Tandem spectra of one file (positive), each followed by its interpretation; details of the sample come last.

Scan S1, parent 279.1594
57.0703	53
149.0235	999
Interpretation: Peaks explained: 149.0235 C8H5O3+, 57.0703 C4H9+. [M+H]+ of C16H22O4; a weak lead is Dibutyl phthalate, CCCCOC(=O)c1ccccc1C(=O)OCCCC or something close to it. Likely class: Benzene and substituted derivatives.
Possible structures for C16H22O4 [M+H]+ (probability): Dibutyl phthalate, CCCCOC(=O)c1ccccc1C(=O)OCCCC, p=47% | Diisobutyl phthalate, CC(C)COC(=O)c1ccccc1C(=O)OCC(C)C, p=9% | Octyl hydrogen phthalate, CCCCCCCCOC(=O)c1ccccc1C(=O)O, p=6% | Butyl isobutyl phthalate, CCCCOC(=O)c1ccccc1C(=O)OCC(C)C, p=5% | something else, p=33%

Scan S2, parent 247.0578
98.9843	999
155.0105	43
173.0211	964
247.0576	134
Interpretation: Peaks explained: 173.0211 C3H10O6P+, 155.0105 C3H8O5P+, 98.9843 H4O4P+. [M+H]+ of C6H15O8P, probably glycero-3-phospho-(1'-glycerol), O=P(O)(OCC(O)CO)OCC(O)CO.
Possible structures for C6H15O8P [M+H]+ (probability): glycero-3-phospho-(1'-glycerol), O=P(O)(OCC(O)CO)OCC(O)CO, p=72% | O=P(O)(OCC(O)CO)OC(CO)CO, p=4% | something else, p=24%

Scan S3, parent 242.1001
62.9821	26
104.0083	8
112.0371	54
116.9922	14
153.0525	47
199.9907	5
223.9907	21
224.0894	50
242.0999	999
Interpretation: Main product ions: 224.0894 C9H15NNaO4+, 153.0525 C6H10NaO3+, 112.0371 C3H7NNaO2+. Tentatively pantothenic acid, CC(C)(CO)C(O)C(=O)NCCC(=O)O (C9H17NO5, [M+Na]+).
Possible structures for C9H17NO5 [M+Na]+ (probability): pantothenic acid, CC(C)(CO)C(O)C(=O)NCCC(=O)O, p=67% | CC(C)(CO)C(O)C(=O)OCCC(N)=O, p=4% | 3-[(2,4-dihydroxy-4-methylpentanoyl)amino]propanoic acid, CC(C)(O)CC(O)C(=O)NCCC(=O)O, p=4% | something else, p=25%

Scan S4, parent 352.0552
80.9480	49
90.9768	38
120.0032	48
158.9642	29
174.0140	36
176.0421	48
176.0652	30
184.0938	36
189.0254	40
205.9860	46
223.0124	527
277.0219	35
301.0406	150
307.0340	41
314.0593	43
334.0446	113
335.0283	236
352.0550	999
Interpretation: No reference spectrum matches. No confident formula. Neutral losses: NH3 to 335.0283, H2O to 334.0446, C5H7NO3 to 223.0124.

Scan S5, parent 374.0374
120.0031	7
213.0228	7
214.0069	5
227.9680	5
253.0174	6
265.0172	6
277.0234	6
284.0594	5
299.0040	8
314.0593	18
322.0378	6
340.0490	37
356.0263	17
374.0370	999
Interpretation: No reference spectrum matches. No confident formula. Neutral losses: H2O to 356.0263, H2S to 340.0490.

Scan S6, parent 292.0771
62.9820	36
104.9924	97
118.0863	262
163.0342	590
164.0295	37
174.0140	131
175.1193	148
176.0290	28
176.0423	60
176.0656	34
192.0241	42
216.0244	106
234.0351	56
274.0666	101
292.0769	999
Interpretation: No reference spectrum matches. Ranked ion formulas (unconfirmed): C11H19NO4PS+ 0.10. Neutral losses: H2O to 274.0666, C5H7NO3 to 163.0342.

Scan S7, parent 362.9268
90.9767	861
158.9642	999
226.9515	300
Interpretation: Likely salt cluster ion: C5H5O10Na6+.

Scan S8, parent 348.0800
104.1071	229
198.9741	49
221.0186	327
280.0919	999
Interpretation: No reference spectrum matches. Ranked ion formulas (unconfirmed): C13H15N3NaO7+ 0.14. By mass alone: 104.1071 C5H14NO+. Often a marker: 104.1071 (choline); isomers are possible.

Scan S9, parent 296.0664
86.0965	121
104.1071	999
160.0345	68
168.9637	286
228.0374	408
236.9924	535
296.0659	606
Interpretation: [M+K]+ of C8H20NO6P, probably Glycero-3-phosphocholine, C[N+](C)(C)CCOP(=O)([O-])OCC(O)CO. Likely class: Glycerophospholipids. This ion alone may not settle the call.

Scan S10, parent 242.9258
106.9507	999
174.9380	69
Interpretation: Likely salt cluster ion: C3H3O6Na3K+.

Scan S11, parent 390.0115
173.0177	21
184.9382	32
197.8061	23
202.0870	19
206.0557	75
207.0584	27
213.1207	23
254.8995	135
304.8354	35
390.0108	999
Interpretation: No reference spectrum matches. Ranked ion formulas (unconfirmed): C13H17BrN3O4S+ 0.18.

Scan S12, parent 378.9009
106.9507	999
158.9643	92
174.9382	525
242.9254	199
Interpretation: Reads as inorganic or metal-containing ion.

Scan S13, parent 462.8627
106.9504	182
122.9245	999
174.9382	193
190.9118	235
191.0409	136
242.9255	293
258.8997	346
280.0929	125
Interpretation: Reads as inorganic or metal-containing ion.

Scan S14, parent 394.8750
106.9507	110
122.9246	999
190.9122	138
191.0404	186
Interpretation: Reads as inorganic or metal-containing ion.

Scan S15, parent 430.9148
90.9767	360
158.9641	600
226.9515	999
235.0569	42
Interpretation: Reads as inorganic or metal-containing ion.

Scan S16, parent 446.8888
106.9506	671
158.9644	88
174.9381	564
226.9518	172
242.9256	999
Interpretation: Reads as inorganic or metal-containing ion.

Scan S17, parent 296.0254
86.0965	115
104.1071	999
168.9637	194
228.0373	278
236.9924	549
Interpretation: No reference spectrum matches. No confident formula. By mass alone: 86.0965 C5H12N+.

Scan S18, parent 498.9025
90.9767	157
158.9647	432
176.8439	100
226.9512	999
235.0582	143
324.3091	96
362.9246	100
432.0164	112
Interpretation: Reads as inorganic or metal-containing ion.

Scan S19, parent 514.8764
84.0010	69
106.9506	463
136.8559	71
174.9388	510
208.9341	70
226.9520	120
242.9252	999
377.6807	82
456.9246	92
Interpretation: Reads as inorganic or metal-containing ion.

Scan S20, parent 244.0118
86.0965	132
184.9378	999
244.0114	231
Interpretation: Reads as inorganic or metal-containing ion.

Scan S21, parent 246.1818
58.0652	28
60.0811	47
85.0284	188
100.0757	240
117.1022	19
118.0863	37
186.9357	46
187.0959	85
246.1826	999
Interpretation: Best ion formula, uncertain: C11H24N3O3+. This spectrum alone may not be enough to confirm it.
Possible structures for C11H23N3O3 [M+H]+ (probability): N8-succinylspermidine, NCCCNCCCCNC(=O)CCC(=O)O, p=47% | something else, p=53%

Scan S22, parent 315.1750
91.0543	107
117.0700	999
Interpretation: Best ion formula, uncertain: C23H23O+.

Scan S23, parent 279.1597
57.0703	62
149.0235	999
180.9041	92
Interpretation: Main product ions: 149.0235 C8H5O3+, 57.0703 C4H9+. [M+H]+ of C16H22O4; a weak lead is Dibutyl phthalate, CCCCOC(=O)c1ccccc1C(=O)OCCCC or something close to it. Likely class: Benzene and substituted derivatives.
Possible structures for C16H22O4 [M+H]+ (probability): Dibutyl phthalate, CCCCOC(=O)c1ccccc1C(=O)OCCCC, p=67% | Diisobutyl phthalate, CC(C)COC(=O)c1ccccc1C(=O)OCC(C)C, p=9% | something else, p=24%

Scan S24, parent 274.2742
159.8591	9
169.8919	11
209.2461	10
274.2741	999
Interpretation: Ion formula C16H36NO2+; adduct and structure open.

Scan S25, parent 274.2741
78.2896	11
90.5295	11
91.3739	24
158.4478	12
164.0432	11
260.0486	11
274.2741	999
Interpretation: Best ion formula, uncertain: C16H36NO2+. A better scan would help confirm this.

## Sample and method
Source: Homo sapiens
Acquired on: Thermo Q Exactive Orbitrap
Sample: strain: LNCaP AI; material: LNCaP AI cells; extract: butanol-methanol (1:1); method: positive polarity, reversed-phase C18; chromatography: Reversed phase; Acquity CSH C18 (100 x 2.1mm, 1.7um)
Study: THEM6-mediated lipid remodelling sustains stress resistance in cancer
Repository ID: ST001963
